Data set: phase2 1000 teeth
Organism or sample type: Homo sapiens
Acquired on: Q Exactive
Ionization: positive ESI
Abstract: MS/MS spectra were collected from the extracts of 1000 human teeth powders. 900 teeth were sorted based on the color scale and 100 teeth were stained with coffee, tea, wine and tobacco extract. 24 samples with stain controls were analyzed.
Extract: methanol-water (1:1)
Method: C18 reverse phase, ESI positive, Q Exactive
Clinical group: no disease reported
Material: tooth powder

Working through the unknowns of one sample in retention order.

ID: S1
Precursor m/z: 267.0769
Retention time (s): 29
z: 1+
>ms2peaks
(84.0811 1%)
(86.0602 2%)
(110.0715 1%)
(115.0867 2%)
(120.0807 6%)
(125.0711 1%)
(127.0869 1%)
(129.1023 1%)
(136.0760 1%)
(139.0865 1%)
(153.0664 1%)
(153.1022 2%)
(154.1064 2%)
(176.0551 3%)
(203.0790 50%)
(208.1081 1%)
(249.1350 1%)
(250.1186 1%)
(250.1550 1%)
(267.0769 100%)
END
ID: C10H16N2NaO3S+; most likely C10H16N2O3S as [M+Na]+. No structure assigned. (p = 0.71).
Assigned peaks: 267.0769 precursor; 203.0790 C9H12N2NaO2+ (CH4OS lost); 120.0807 C8H10N+; 86.0602 C4H8NO+
Candidates for C10H16N2O3S [M+Na]+, with the chance of each: 0.45 Cyclo(L-Pro-OMet), C[S+]([O-])CCC1NC(=O)C2CCCN2C1=O; 0.55 none of these

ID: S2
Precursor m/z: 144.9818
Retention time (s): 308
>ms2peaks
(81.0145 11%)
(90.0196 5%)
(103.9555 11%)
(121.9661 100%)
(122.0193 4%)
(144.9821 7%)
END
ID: Likely inorganic or metal-containing ion. (p = 0.80)

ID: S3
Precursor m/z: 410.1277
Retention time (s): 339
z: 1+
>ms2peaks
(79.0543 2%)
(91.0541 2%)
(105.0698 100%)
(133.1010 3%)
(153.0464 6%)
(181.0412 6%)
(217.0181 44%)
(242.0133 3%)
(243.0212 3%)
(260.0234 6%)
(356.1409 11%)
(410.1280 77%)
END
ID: C21H26Cl2NO3+; most likely C21H25Cl2NO3 as [M+H]+. No structure assigned. (p = 0.87).
Assigned peaks: 410.1280 precursor; 356.1409 C21H23ClNO2+ (H3ClO lost); 260.0234 C11H12Cl2NO2+; 217.0181 C10H11Cl2O+; 181.0412 C10H10ClO+; 153.0464 C9H10Cl+; 105.0698 C8H9+

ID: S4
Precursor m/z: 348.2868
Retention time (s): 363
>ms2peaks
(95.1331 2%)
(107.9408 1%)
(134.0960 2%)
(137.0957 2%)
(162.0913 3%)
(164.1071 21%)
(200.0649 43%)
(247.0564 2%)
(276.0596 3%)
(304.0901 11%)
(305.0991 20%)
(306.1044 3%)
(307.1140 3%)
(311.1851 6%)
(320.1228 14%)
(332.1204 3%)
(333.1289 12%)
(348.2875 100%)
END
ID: Ion formula C20H39NNaO2+; adduct and structure open. Another ion of the same compound would help confirm this.

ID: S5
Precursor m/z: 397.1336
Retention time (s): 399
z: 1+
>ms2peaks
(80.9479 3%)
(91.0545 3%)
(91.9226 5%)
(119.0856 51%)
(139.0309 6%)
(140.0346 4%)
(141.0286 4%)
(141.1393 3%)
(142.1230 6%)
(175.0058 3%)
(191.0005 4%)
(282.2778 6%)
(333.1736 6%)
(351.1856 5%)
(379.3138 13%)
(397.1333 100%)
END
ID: By mass alone: 142.1230 C8H16NO+, 141.1393 C8H17N2+, 140.0346 C6H6NO3+, 119.0856 C9H11+, 91.0545 C7H7+. Formula: undetermined. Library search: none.

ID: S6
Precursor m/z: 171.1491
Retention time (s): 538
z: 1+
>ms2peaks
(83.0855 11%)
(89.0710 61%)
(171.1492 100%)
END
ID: C9H19N2O+; most likely C9H18N2O as [M+H]+. No structure assigned. (p = 0.93).
Assigned peaks: 171.1492 precursor; 89.0710 C3H9N2O+ (C6H10 lost); 83.0855 C6H11+ (C3H8N2O lost)
Candidates for C9H18N2O [M+H]+, with the chance of each: 0.08 2-amino-N-cyclohexylpropanamide, CC(N)C(=O)NC1CCCCC1; 0.04 2-(methylamino)-N-(1-methylcyclopentyl)acetamide, CNCC(=O)NC1(C)CCCC1; 0.04 1-Cyclohexyl-3-ethylurea, CCNC(=O)NC1CCCCC1; 0.84 none of these
